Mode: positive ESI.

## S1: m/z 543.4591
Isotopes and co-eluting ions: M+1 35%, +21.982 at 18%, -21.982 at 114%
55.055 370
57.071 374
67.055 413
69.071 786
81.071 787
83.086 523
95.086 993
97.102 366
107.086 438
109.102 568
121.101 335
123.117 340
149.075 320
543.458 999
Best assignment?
Low-mass fragments fit 123.117 C9H15+, 121.101 C9H13+, 109.102 C8H13+, 107.086 C8H11+, 97.102 C7H13+, 95.086 C7H11+, 83.086 C6H11+, 81.071 C6H9+, 69.071 C5H9+, 67.055 C5H7+, 57.071 C4H9+, 55.055 C4H7+. No confident formula. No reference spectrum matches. Retention 652 s. Energy setting: 30.

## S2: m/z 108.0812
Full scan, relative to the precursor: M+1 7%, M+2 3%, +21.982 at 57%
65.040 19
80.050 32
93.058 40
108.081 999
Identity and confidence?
C7H10N+; most likely C7H9N as [M+H]+. No structure assigned. Estimated probability 0.86. Retention 652 s. Energy setting: 30.
Candidates for C7H9N [M+H]+, with the chance of each: 3-ethylpyridine, CCc1cccnc1: 11%; 4-Methylaniline, Cc1ccc(N)cc1: 7%; Benzylamine, NCc1ccccc1: 4%; 2-ethylpyridine, CCc1ccccn1: 3%; not listed: 75%
Peak assignments: 80.050 C5H6N+; 93.058 C6H7N+•; 108.081 C7H10N+ (precursor)

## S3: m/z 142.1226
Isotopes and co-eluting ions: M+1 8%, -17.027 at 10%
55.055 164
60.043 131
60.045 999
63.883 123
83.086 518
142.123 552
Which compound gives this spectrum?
C8H16NO+; most likely C8H15NO as [M+H]+. No structure assigned. Estimated probability 0.73. Retention 650 s. Energy setting: 30.
Candidates for C8H15NO [M+H]+, with the chance of each: N-Cyclohexylacetamide, CC(=O)NC1CCCCC1: 35%; 1-(cyclohexylamino)ethenol, C=C(O)NC1CCCCC1: 18%; 2-(cyclohexylamino)acetaldehyde, O=CCNC1CCCCC1: 16%; not listed: 31%
Peak assignments: 55.055 C4H7+; 60.045 C2H6NO+; 83.086 C6H11+; 142.123 C8H16NO+ (precursor)

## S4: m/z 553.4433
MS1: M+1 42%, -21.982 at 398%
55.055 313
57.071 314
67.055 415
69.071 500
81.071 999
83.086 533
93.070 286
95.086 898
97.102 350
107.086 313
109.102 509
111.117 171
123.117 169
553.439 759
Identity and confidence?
Low-mass fragments fit 123.117 C9H15+, 111.117 C8H15+, 109.102 C8H13+, 107.086 C8H11+, 97.102 C7H13+, 95.086 C7H11+, 93.070 C7H9+, 83.086 C6H11+, 81.071 C6H9+, 69.071 C5H9+, 67.055 C5H7+, 55.055 C4H7+. Tentative formulas, best first: C31H62NaO6+ 0.09. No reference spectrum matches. Retention 649 s. Energy setting: 30.

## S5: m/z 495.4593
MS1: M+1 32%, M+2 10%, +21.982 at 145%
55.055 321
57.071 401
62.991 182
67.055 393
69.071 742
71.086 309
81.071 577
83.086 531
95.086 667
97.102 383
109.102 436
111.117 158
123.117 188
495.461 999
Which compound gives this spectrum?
Best ion formula, uncertain: C32H63OS+. Estimated probability 0.64. Retention 648 s. Energy setting: 30.
Peak assignments: 55.055 C4H7+; 57.071 C4H9+; 62.991 CH3OS+; 67.055 C5H7+; 69.071 C5H9+; 71.086 C5H11+; 81.071 C6H9+; 83.086 C6H11+; 95.086 C7H11+; 97.102 C7H13+; 109.102 C8H13+; 111.117 C8H15+; 123.117 C9H15+; 495.461 C32H63OS+ (precursor)

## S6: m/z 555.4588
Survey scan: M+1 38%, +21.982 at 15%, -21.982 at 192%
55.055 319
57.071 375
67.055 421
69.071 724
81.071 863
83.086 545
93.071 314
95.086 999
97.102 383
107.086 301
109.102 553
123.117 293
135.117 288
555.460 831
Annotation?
Low-mass fragments fit 135.117 C10H15+, 123.117 C9H15+, 109.102 C8H13+, 107.086 C8H11+, 97.102 C7H13+, 95.086 C7H11+, 93.071 C7H9+, 83.086 C6H11+, 81.071 C6H9+, 69.071 C5H9+, 67.055 C5H7+, 55.055 C4H7+. No confident formula. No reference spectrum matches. Retention 647 s. Energy setting: 30.

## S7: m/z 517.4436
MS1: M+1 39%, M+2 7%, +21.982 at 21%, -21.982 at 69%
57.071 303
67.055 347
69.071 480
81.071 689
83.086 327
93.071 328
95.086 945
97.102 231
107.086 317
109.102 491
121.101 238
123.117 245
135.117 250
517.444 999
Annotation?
Tentative formulas, best first: C34H61OS+ 0.52. If right, neutral C34H60OS, [M+H]+. If C34H61OS+: fragment formulas: 135.117 C10H15+, 123.117 C9H15+, 121.101 C9H13+, 109.102 C8H13+, 107.086 C8H11+, 97.102 C7H13+, 95.086 C7H11+, 93.071 C7H9+, 83.086 C6H11+, 81.071 C6H9+, 69.071 C5H9+, 67.055 C5H7+, 57.071 C4H9+. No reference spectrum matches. Retention 648 s. Energy setting: 30.

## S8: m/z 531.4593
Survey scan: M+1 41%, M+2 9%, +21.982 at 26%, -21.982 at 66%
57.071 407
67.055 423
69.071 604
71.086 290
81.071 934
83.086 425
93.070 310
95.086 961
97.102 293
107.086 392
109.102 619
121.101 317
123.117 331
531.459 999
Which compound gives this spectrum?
Low-mass fragments fit 123.117 C9H15+, 121.101 C9H13+, 109.102 C8H13+, 107.086 C8H11+, 97.102 C7H13+, 95.086 C7H11+, 93.070 C7H9+, 83.086 C6H11+, 81.071 C6H9+, 71.086 C5H11+, 69.071 C5H9+, 67.055 C5H7+, 57.071 C4H9+. No confident formula. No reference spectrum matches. Retention 649 s. Energy setting: 30.

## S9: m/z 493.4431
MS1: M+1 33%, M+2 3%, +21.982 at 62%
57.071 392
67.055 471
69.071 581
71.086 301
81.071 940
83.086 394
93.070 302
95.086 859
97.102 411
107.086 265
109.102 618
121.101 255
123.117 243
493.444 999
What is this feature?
Low-mass fragments fit 123.117 C9H15+, 121.101 C9H13+, 109.102 C8H13+, 107.086 C8H11+, 97.102 C7H13+, 95.086 C7H11+, 93.070 C7H9+, 83.086 C6H11+, 81.071 C6H9+, 71.086 C5H11+, 69.071 C5H9+, 67.055 C5H7+, 57.071 C4H9+. Tentative formulas, best first: C32H61OS+ 0.46. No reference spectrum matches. Retention 651 s. Energy setting: 30.

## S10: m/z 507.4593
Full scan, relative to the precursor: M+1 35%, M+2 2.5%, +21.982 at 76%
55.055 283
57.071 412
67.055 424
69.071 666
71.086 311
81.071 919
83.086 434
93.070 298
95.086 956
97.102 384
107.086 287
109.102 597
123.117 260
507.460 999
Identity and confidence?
Tentative formulas, best first: C33H63OS+ 0.52. If C33H63OS+: assigned ions: 123.117 C9H15+, 109.102 C8H13+, 107.086 C8H11+, 97.102 C7H13+, 95.086 C7H11+, 93.070 C7H9+, 83.086 C6H11+, 81.071 C6H9+, 71.086 C5H11+, 69.071 C5H9+, 67.055 C5H7+, 57.071 C4H9+, 55.055 C4H7+. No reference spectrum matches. Retention 649 s. Energy setting: 30.

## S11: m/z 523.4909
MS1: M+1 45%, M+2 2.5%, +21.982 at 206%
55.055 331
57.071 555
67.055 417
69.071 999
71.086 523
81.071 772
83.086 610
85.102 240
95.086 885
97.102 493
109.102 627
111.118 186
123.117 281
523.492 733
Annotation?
Low-mass fragments fit 123.117 C9H15+, 111.118 C8H15+, 109.102 C8H13+, 97.102 C7H13+, 95.086 C7H11+, 85.102 C6H13+, 83.086 C6H11+, 81.071 C6H9+, 71.086 C5H11+, 69.071 C5H9+, 67.055 C5H7+, 57.071 C4H9+, 55.055 C4H7+. Tentative formulas, best first: C34H67OS+ 0.36. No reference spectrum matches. Retention 650 s. Energy setting: 30.

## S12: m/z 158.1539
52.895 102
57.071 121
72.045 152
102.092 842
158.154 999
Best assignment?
C9H20NO+; most likely C9H19NO as [M+H]+. No structure assigned. Estimated probability 0.86. The spectrum may be mixed. Retention 650 s. Energy setting: 30.
Candidates for C9H19NO [M+H]+, with the chance of each: N,N-dibutylformamide, CCCCN(C=O)CCCC: 30%; N-tert-butyl-2,2-dimethylpropanamide, CC(C)(C)NC(=O)C(C)(C)C: 4%; not listed: 66%
Peak assignments: 57.071 C4H9+; 72.045 C3H6NO+; 102.092 C5H12NO+; 158.154 C9H20NO+ (precursor)

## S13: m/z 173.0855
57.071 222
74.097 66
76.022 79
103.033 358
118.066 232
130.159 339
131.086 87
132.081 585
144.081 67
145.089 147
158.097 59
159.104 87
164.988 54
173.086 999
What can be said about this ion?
C6H13N4S+; most likely C6H12N4S as [M+H]+. No structure assigned. The spectrum may be mixed. Retention 655 s. Energy setting: 30.

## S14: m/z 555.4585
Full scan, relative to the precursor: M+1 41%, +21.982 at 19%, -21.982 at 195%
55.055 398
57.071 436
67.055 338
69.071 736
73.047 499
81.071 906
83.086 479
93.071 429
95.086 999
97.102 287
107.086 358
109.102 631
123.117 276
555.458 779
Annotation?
Low-mass fragments fit 123.117 C9H15+, 109.102 C8H13+, 107.086 C8H11+, 97.102 C7H13+, 95.086 C7H11+, 93.071 C7H9+, 83.086 C6H11+, 81.071 C6H9+, 69.071 C5H9+, 67.055 C5H7+, 57.071 C4H9+, 55.055 C4H7+. No confident formula. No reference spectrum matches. Retention 655 s. Energy setting: 30.

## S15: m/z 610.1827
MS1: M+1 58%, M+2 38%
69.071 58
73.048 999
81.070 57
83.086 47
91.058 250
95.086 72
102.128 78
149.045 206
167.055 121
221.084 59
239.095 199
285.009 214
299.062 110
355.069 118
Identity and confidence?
Likely siloxane background ion. Estimated probability 0.95. Retention 651 s. Energy setting: 30.

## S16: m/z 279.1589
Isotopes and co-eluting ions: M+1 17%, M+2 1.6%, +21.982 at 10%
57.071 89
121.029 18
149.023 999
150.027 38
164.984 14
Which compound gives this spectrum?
Tentatively Dibutyl phthalate, CCCCOC(=O)c1ccccc1C(=O)OCCCC or a related isomer (C16H22O4, [M+H]+). Class: Benzene and substituted derivatives. Estimated probability 0.68. Retention 650 s. Energy setting: 30.
Candidates for C16H22O4 [M+H]+, with the chance of each: Dibutyl phthalate, CCCCOC(=O)c1ccccc1C(=O)OCCCC: 68%; Diisobutyl phthalate, CC(C)COC(=O)c1ccccc1C(=O)OCC(C)C: 9%; not listed: 23%
Peak assignments: 57.071 C4H9+; 149.023 C8H5O3+

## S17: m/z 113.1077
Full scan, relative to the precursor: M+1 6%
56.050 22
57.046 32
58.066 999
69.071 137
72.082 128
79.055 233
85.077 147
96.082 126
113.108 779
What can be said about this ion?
C6H13N2+; most likely C6H12N2 as [M+H]+. No structure assigned. Estimated probability 0.73. Retention 653 s. Energy setting: 30.
Peak assignments: 58.066 C3H8N+; 69.071 C5H9+; 72.082 C4H10N+; 85.077 C4H9N2+; 96.082 C6H10N+; 113.108 C6H13N2+ (precursor)

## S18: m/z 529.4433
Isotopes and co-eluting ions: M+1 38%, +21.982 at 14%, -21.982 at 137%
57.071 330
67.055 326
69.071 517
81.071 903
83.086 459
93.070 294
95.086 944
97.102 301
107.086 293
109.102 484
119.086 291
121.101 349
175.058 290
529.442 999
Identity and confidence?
Low-mass fragments fit 121.101 C9H13+, 119.086 C9H11+, 109.102 C8H13+, 107.086 C8H11+, 97.102 C7H13+, 95.086 C7H11+, 93.070 C7H9+, 83.086 C6H11+, 81.071 C6H9+, 69.071 C5H9+, 67.055 C5H7+, 57.071 C4H9+. No confident formula. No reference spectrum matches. Retention 651 s. Energy setting: 30.

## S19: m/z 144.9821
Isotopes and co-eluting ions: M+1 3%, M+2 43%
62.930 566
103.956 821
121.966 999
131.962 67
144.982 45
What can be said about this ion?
Likely inorganic or metal-containing ion. Estimated probability 0.80. Retention 652 s. Energy setting: 30.

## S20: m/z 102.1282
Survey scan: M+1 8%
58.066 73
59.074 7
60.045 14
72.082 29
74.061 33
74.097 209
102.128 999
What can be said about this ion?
Likely Triethylamine, CCN(CC)CC (C6H15N, [M+H]+). Class: Organonitrogen compounds. Estimated probability 0.76. Retention 648 s. Energy setting: 30.
Candidates for C6H15N [M+H]+, with the chance of each: Triethylamine, CCN(CC)CC: 76%; not listed: 24%
Peak assignments: 58.066 C3H8N+; 72.082 C4H10N+; 74.097 C4H12N+; 102.128 C6H16N+ (precursor)

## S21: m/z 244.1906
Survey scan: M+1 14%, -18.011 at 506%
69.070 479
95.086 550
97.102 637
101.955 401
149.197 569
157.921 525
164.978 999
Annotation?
Composition C13H26NO3+; not identified further. This scan alone may not settle the call. Much of the strong signal is not assigned to this ion. Retention 647 s. Energy setting: 30.

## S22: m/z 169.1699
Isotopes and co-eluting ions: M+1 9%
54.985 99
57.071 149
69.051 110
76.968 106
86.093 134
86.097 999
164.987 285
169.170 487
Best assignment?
C10H21N2+; most likely C10H20N2 as [M+H]+. No structure assigned. Estimated probability 0.70. Retention 651 s. Energy setting: 30.
Candidates for C10H20N2 [M+H]+, with the chance of each: 4-Piperidinopiperidine, C1CCN(C2CCNCC2)CC1: 28%; not listed: 72%
Peak assignments: 57.071 C4H9+; 86.097 C5H12N+; 169.170 C10H21N2+ (precursor)

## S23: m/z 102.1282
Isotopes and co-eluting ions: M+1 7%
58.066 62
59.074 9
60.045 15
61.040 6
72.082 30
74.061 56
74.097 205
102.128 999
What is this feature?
Likely Triethylamine, CCN(CC)CC (C6H15N, [M+H]+). Class: Organonitrogen compounds. Estimated probability 0.75. Retention 655 s. Energy setting: 30.
Candidates for C6H15N [M+H]+, with the chance of each: Triethylamine, CCN(CC)CC: 75%; not listed: 25%
Peak assignments: 58.066 C3H8N+; 72.082 C4H10N+; 74.097 C4H12N+; 102.128 C6H16N+ (precursor)

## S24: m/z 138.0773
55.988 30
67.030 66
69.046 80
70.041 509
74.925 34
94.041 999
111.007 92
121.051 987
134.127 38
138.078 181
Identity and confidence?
C5H8N5+; most likely C5H7N5 as [M+H]+. No structure assigned. Estimated probability 0.73. The spectrum may be mixed. Retention 651 s. Energy setting: 30.
Peak assignments: 67.030 C3H3N2+; 69.046 C3H5N2+; 94.041 C4H4N3+; 121.051 C5H5N4+; 138.078 C5H8N5+ (precursor)

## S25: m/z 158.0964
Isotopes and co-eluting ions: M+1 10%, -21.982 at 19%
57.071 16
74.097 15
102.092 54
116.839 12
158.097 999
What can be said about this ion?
Composition C11H12N+; not identified further. May be an in-source fragment. Retention 652 s. Energy setting: 30.

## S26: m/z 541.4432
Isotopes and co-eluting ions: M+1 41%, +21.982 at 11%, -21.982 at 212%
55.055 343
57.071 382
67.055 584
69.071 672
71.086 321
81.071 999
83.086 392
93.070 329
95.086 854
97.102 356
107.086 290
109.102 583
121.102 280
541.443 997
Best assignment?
Low-mass fragments fit 121.102 C9H13+, 109.102 C8H13+, 107.086 C8H11+, 97.102 C7H13+, 95.086 C7H11+, 93.070 C7H9+, 83.086 C6H11+, 81.071 C6H9+, 71.086 C5H11+, 69.071 C5H9+, 67.055 C5H7+, 57.071 C4H9+, 55.055 C4H7+. No confident formula. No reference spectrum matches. Retention 654 s. Energy setting: 30.

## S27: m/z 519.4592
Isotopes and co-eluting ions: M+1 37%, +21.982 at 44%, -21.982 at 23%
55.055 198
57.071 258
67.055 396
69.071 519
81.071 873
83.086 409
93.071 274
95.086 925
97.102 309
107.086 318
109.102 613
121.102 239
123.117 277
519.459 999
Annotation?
Low-mass fragments fit 123.117 C9H15+, 121.102 C9H13+, 109.102 C8H13+, 107.086 C8H11+, 97.102 C7H13+, 95.086 C7H11+, 93.071 C7H9+, 83.086 C6H11+, 81.071 C6H9+, 69.071 C5H9+, 67.055 C5H7+, 57.071 C4H9+, 55.055 C4H7+. Tentative formulas, best first: C34H63OS+ 0.41. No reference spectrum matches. Retention 649 s. Energy setting: 30.

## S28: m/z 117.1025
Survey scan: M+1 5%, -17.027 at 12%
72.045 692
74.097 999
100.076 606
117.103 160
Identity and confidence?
Likely 1,1-diethylurea, CCN(CC)C(N)=O (C5H12N2O, [M+H]+). Class: Organic carbonic acids and derivatives. Estimated probability 0.75. Retention 647 s. Energy setting: 30.
Candidates for C5H12N2O [M+H]+, with the chance of each: 1,1-diethylurea, CCN(CC)C(N)=O: 75%; not listed: 25%
Peak assignments: 72.045 C3H6NO+; 74.097 C4H12N+; 100.076 C5H10NO+; 117.103 C5H13N2O+ (precursor)

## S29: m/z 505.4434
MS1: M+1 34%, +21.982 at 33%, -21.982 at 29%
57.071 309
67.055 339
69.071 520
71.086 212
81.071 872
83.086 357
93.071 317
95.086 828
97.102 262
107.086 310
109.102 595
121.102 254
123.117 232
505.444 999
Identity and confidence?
Low-mass fragments fit 123.117 C9H15+, 121.102 C9H13+, 109.102 C8H13+, 107.086 C8H11+, 97.102 C7H13+, 95.086 C7H11+, 93.071 C7H9+, 83.086 C6H11+, 81.071 C6H9+, 71.086 C5H11+, 69.071 C5H9+, 67.055 C5H7+, 57.071 C4H9+. Tentative formulas, best first: C33H61OS+ 0.42. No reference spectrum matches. Retention 653 s. Energy setting: 30.

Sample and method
Source: Homo sapiens
Instrument: Thermo Q Exactive Orbitrap
Strain: T24 bladder cancer cell line
Time: 24 h
Material: cultured cells
Method: positive mode, reversed phase
Treatment: normoxia (control)
Sample: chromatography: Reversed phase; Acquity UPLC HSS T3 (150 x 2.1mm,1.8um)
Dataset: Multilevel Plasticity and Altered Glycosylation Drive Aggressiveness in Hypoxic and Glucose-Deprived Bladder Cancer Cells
